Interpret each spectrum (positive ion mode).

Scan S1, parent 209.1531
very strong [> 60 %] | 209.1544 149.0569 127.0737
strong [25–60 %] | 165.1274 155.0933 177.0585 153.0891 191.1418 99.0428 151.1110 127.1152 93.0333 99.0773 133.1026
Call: Tentative composition C13H21O2+. Much of the strong signal is not assigned to this ion. Observed at 209 s.

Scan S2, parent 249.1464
very strong [> 60 %] | 249.1456 [C13H22NaO3+ precursor]
medium [5–25 %] | 231.0605 115.1122 [C7H15O+ (C6H7NaO2 lost)] 127.0784 131.0853 [C10H11+ (C3H11NaO3 lost)] 95.0845 101.0615 [C5H9O2+ (C8H13NaO lost)] 155.0957 189.1006 233.1144 [C12H18NaO3+ (CH4 lost)] 190.1317 197.0474 174.1413 243.0420
Call: The ion is C13H22NaO3+. Another ion of the same compound would help confirm this. Observed at 209 s.

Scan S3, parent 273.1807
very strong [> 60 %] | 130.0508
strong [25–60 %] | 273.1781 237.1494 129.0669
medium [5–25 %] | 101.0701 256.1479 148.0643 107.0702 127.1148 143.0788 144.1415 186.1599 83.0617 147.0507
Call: Tentatively N-octanoylglutamine, CCCCCCCC(=O)NC(CCC(N)=O)C(=O)O or a related isomer (C13H24N2O4, [M+H]+). Observed at 210 s.

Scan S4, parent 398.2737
very strong [> 60 %] | 398.2748 [C18H40NO8+ precursor]
medium [5–25 %] | 129.0915 [C7H13O2+] 103.0767 [C5H11O2+] 381.2444 [C18H37O8+ (NH3 lost)] 173.1170 [C9H17O3+] 133.0861 [C6H13O3+] 87.0433 [C4H7O2+] 382.2480 184.0736 191.1299 379.2468
weak [≤ 5 %] | 396.2052 382.2778 111.0842
Call: Tentative composition C18H40NO8+. Another ion of the same compound would help confirm this. Observed at 210 s.

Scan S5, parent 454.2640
very strong [> 60 %] | 454.2626 [C20H40NO10+ precursor]
strong [25–60 %] | 155.0703 [C8H11O3+] 217.1068 [C10H17O5+] 173.0800 [C8H13O4+]
medium [5–25 %] | 451.2323 452.2714 183.1063 451.2672 437.2323 305.1643 239.0917 [C12H15O5+] 227.1629 [C13H23O3+] 259.1273 261.1335 [C12H21O6+ (C8H19NO4 lost)]
Call: The ion is C20H40NO10+. Class: Carboxylic acids and derivatives. This scan alone may not settle the call. Observed at 212 s.

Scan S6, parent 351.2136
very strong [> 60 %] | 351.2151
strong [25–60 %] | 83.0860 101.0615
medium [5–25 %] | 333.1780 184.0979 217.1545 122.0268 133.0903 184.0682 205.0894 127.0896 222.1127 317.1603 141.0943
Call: Tentative composition C20H31O5+. This scan alone may not settle the call. Much of the strong signal is not assigned to this ion. Observed at 212 s.

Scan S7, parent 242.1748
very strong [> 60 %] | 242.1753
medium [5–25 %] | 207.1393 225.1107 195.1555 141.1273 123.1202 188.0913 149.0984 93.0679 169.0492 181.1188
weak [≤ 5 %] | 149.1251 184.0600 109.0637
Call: Tentative composition C13H24NO3+. Observed at 213 s.

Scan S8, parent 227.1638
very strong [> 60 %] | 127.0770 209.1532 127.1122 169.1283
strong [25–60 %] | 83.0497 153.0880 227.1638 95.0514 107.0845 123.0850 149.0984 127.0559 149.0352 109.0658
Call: Tentative composition C13H23O3+. Much of the strong signal is not assigned to this ion. Observed at 214 s.

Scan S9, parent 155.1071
very strong [> 60 %] | 155.1072 [C9H15O2+ precursor]
strong [25–60 %] | 95.0859 [C7H11+ (C2H4O2 lost)]
medium [5–25 %] | 109.1012 [C8H13+ (CH2O2 lost)] 137.0988 119.0851 [C9H11+ (2 H2O lost)] 85.0294 [C4H5O2+ (C5H10 lost)] 113.0604 [C6H9O2+ (C3H6 lost)] 99.0822 [C6H11O+ (C3H4O lost)] 93.0710 [C7H9+ (C2H6O2 lost)] 127.1125 [C8H15O+ (CO lost)]
weak [≤ 5 %] | 138.0981 91.0551 [C7H7+ (C2H8O2 lost)] 83.0860 [C6H11+ (C3H4O2 lost)] 142.8145
Call: C9H15O2+; most likely C9H14O2 as [M+H]+. No structure assigned. Observed at 214 s.
Possible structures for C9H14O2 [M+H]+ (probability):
  5-pent-1-enyloxolan-2-one, CCCC=CC1CCC(=O)O1 (0.14)
  5-(3-methylbut-1-enyl)oxolan-2-one, CC(C)C=CC1CCC(=O)O1 (0.04)
  not listed (0.82)

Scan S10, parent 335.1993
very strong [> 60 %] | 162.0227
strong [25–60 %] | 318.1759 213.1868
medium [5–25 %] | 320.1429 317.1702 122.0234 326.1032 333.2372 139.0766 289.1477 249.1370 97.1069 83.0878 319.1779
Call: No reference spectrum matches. Candidate ion formulas, none certain: C15H31N2O4S+ (score 0.44, explains 59%). Mass differences fit NH3 to 318.1759. Observed at 215 s.

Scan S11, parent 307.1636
very strong [> 60 %] | 307.1640 [C14H24N2NaO4+ precursor] 179.0478 162.0214
medium [5–25 %] | 180.0511 107.0473 135.1170 [C10H15+ (C4H9N2NaO4 lost)] 83.0862 [C6H11+] 144.0104 85.0296 [C4H5O2+] 116.0158 162.1138 [C7H16NO3+ (C7H8NNaO lost)] 299.6830 76.0212 291.1929
Call: Tentative composition C14H24N2NaO4+. Another ion of the same compound would help confirm this. Observed at 217 s.

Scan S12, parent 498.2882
very strong [> 60 %] | 498.2938 [C22H44NO11+ precursor]
strong [25–60 %] | 261.1331 [C12H21O6+] 416.3477 173.0797 [C8H13O4+] 417.3530
medium [5–25 %] | 155.0710 [C8H11O3+] 137.0608 [C8H9O2+] 347.1711 496.2853 156.0670 [C7H10NO3+] 321.1855 227.0578 262.1413 164.1195
Call: The ion is C22H44NO11+. This scan alone may not settle the call. Observed at 217 s.

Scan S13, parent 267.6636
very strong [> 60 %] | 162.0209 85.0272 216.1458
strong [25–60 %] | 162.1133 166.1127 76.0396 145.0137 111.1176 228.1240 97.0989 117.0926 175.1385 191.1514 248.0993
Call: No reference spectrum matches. No confident formula. Observed at 218 s.

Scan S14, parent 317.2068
very strong [> 60 %] | 299.1951 [C15H27N2O4+ (H2O lost)] 317.2063 [C15H29N2O5+ precursor] 130.0506 [C5H8NO3+ (C10H21NO2 lost)] 147.0781 [C5H11N2O3+ (C10H18O2 lost)]
strong [25–60 %] | 300.2015 282.1668 [C15H24NO4+ (H2O + NH3 lost)] 299.1490 149.0626 95.0474 [C6H7O+] 101.0746 162.0187 129.0671 [C5H9N2O2+ (C10H20O3 lost)] 153.1283 [C10H17O+ (C5H12N2O4 lost)]
medium [5–25 %] | 300.1333
Call: C15H29N2O5+; most likely C15H28N2O5 as [M+H]+. No structure assigned. Class: Carboxylic acids and derivatives. Observed at 218 s.
Possible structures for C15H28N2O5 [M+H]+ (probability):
  3-hydroxydecanoyl glutamine, CCCCCCCC(O)CC(=O)NC(CCC(N)=O)C(=O)O (in silico) (0.05)
  not listed (0.95)

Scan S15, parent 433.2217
very strong [> 60 %] | 307.1686 [C21H23O2+ (C3H10O5 lost)]
strong [25–60 %] | 187.1081 361.1803 [C24H25O3+ (H8O4 lost)] 308.1730 107.0485 [C7H7O+] 362.1797
medium [5–25 %] | 131.0466 203.0726 [C12H11O3+] 133.0627 349.1776 [C23H25O3+ (CH8O4 lost)] 205.0838 [C12H13O3+] 157.0700 235.0998 433.2221 [C24H33O7+ precursor]
Call: Tentative composition C24H33O7+. This scan alone may not settle the call. Observed at 218 s.
Possible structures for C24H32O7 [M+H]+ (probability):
  CCOC(=O)OC1(C(=O)CO)CCC2C3CCC4=CC(=O)C=CC4(C)C3C(O)CC21C (0.21)
  CCOC(=O)OC1(C(=O)OC)CCC2C3CCC4=CC(=O)C=CC4(C)C3C(O)CC21C (0.04)
  CCOC(=O)OCC(=O)C1(O)CCC2C3CCC4=CC(=O)C=CC4(C)C3C(O)CC21C (0.04)
  COCC(=O)OCC(=O)C1(O)CCC2C3CCC4=CC(=O)C=CC4(C)C3C(O)CC21C (0.03)
  not listed (0.68)

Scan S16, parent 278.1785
very strong [> 60 %] | 278.1786 [C13H28NO3S+ precursor] 261.1521 [C13H25O3S+ (NH3 lost)]
strong [25–60 %] | 157.1614 97.1017 [C7H13+ (C6H15NO3S lost)] 83.0857 [C6H11+ (C7H17NO3S lost)]
medium [5–25 %] | 122.0289 [C3H8NO2S+ (C10H20O lost)] 104.9994 [C3H5O2S+ (C10H23NO lost)] 180.0271 121.1068 262.1537 193.0840 220.0814 223.0814 123.0086
Call: C13H28NO3S+; most likely C13H27NO3S as [M+H]+. No structure assigned. Class: Carboxylic acids and derivatives. This scan alone may not settle the call. Observed at 221 s.
Possible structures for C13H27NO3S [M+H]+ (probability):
  2-amino-3-(10-hydroxydecylsulfanyl)propanoic acid, NC(CSCCCCCCCCCCO)C(=O)O (0.37)
  CCCCCCCC(CCO)SCC(N)C(=O)O (in silico) (0.03)
  not listed (0.60)

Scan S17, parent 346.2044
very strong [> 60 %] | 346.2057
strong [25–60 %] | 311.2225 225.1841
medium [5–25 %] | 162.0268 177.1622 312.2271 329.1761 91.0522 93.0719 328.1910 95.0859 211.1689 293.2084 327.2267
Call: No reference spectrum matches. No confident formula. Mass differences fit NH3 to 329.1761. Observed at 222 s.

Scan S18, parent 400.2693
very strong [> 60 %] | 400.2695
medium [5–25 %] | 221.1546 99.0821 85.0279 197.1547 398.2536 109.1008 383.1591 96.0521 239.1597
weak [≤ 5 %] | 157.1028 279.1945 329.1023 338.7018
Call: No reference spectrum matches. No confident formula. Low-mass fragments fit 99.0821 C6H11O+. Observed at 225 s.

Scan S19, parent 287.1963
very strong [> 60 %] | 129.0654 [C5H9N2O2+ (C9H18O2 lost)] 130.0511 [C5H8NO3+ (C9H19NO lost)] 287.1974 [C14H27N2O4+ precursor]
strong [25–60 %] | 285.1811 139.1128 [C9H15O+ (C5H12N2O3 lost)] 147.0764 [C5H11N2O3+ (C9H16O lost)] 123.1183 [C9H15+ (C5H12N2O4 lost)] 251.1678 167.1413 [C11H19O+ (C3H8N2O3 lost)]
medium [5–25 %] | 76.0444 225.1625 [C12H21N2O2+ (C2H6O2 lost)] 102.0731 157.1437 259.1370
Call: C14H27N2O4+; most likely C14H26N2O4 as [M+H]+. No structure assigned. Class: Carboxylic acids and derivatives. Observed at 225 s.
Possible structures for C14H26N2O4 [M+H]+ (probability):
  5-amino-2-(nonanoylamino)-5-oxopentanoic acid, CCCCCCCCC(=O)NC(CCC(N)=O)C(=O)O (in silico) (0.08)
  5-amino-2-(3-methyloctanoylamino)-5-oxopentanoic acid, CCCCCC(C)CC(=O)NC(CCC(N)=O)C(=O)O (in silico) (0.04)
  not listed (0.88)

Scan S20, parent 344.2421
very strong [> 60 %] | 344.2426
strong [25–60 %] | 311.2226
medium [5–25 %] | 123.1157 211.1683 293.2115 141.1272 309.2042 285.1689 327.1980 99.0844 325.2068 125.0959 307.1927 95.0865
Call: Tentative composition C18H34NO5+. This scan alone may not settle the call. Observed at 228 s.

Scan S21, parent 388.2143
very strong [> 60 %] | 388.2141 [C19H34NO5S+ precursor] 122.0270 [C3H8NO2S+] 107.0854 [C8H11+] 149.0970 [C10H13O+]
strong [25–60 %] | 167.1076 [C10H15O2+]
medium [5–25 %] | 168.1109 231.1748 [C16H23O+ (C3H11NO4S lost)] 131.0854 [C10H11+] 250.1851 [C12H28NO2S+ (C7H6O3 lost)] 93.0705 [C7H9+] 108.0886 177.0894 [C11H13O2+] 121.1022 [C9H13+] 335.2291
Call: C19H34NO5S+; most likely C19H33NO5S as [M+H]+. No structure assigned. This scan alone may not settle the call. Observed at 228 s.

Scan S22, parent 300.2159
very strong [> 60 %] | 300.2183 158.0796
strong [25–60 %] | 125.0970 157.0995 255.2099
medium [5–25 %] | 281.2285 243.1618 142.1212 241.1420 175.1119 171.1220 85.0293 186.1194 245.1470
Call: Tentative composition C16H30NO4+. This scan alone may not settle the call. Observed at 228 s.

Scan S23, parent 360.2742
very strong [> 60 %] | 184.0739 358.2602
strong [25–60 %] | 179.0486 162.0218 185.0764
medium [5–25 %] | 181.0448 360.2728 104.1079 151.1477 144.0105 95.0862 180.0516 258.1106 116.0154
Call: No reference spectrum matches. No confident formula. Low-mass fragments fit 104.1079 C5H14NO+, 95.0862 C7H11+. Observed at 228 s.

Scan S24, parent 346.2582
very strong [> 60 %] | 311.2220 [C18H31O4+ (H2O + NH3 lost)]
strong [25–60 %] | 211.1684 [C13H23O2+ (C5H13NO3 lost)] 293.2102 [C18H29O3+ (2 H2O + NH3 lost)]
medium [5–25 %] | 346.2558 [C18H36NO5+ precursor] 312.2225 193.1595 227.2024 [C14H27O2+ (C4H9NO3 lost)] 155.1041 332.1910 311.2700 104.1044 130.0613 138.1060 303.7639
Call: C18H36NO5+; most likely C18H32O5 as [M+NH4]+. No structure assigned. This scan alone may not settle the call. Observed at 229 s.

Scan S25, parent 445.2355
very strong [> 60 %] | 445.2358 [C21H37N2O6S+ precursor] 179.0491
strong [25–60 %] | 267.1961 [C16H27O3+ (C5H10N2O3S lost)] 162.0220 [C5H8NO3S+]
medium [5–25 %] | 249.1850 [C16H25O2+ (C5H12N2O4S lost)] 151.1128 [C10H15O+] 107.0871 [C8H11+] 144.0124 [C5H6NO2S+] 116.0174 [C4H6NOS+] 250.1876 231.1779 [C13H27OS+] 133.1001 [C10H13+] 91.0567 [C4H11S+] 429.2415
Call: C21H37N2O6S+; most likely C21H36N2O6S as [M+H]+. No structure assigned. This scan alone may not settle the call. Observed at 230 s.

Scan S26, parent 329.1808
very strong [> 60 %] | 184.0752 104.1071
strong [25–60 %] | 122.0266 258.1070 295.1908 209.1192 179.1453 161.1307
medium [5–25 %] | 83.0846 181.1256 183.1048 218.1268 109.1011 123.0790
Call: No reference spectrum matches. No confident formula. Mass differences fit H2S to 295.1908. Low-mass fragments fit 104.1071 C5H14NO+, 83.0846 C6H11+. Observed at 231 s.

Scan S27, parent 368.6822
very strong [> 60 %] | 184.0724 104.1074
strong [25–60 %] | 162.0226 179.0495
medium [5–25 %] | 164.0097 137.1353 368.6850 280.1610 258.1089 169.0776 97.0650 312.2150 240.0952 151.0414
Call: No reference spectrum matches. No confident formula. Low-mass fragments fit 104.1074 C5H14NO+. Observed at 231 s.

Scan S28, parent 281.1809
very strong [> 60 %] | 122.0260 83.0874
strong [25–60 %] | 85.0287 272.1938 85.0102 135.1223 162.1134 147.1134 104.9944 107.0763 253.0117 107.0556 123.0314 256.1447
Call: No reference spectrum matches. No confident formula. Mass differences fit C6H10O4 to 135.1223. Low-mass fragments fit 83.0874 C6H11+. Observed at 231 s.

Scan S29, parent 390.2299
very strong [> 60 %] | 390.2328 [C19H36NO5S+ precursor] 169.1229 [C10H17O2+] 122.0274 [C3H8NO2S+]
strong [25–60 %] | 107.0845 [C8H11+] 133.1019 [C10H13+] 151.1111 [C10H15O+] 388.2185 124.0257 [C2H6NO5+]
medium [5–25 %] | 109.1000 [C8H13+] 215.1811 251.1980 [C16H27O2+ (C3H9NO3S lost)] 149.0958 [C10H13O+] 167.1053 [C10H15O2+] 123.1173 [C9H15+]
Call: C19H36NO5S+; most likely C19H35NO5S as [M+H]+. No structure assigned. This scan alone may not settle the call. Observed at 232 s.

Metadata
Source: Homo sapiens
Acquired on: maXis
Material: skin swab, armpit
Clinical group: healthy
Method: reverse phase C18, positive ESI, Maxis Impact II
Time: Week 11
Study: Lululemon clothes study
Tags: clothes, beauty
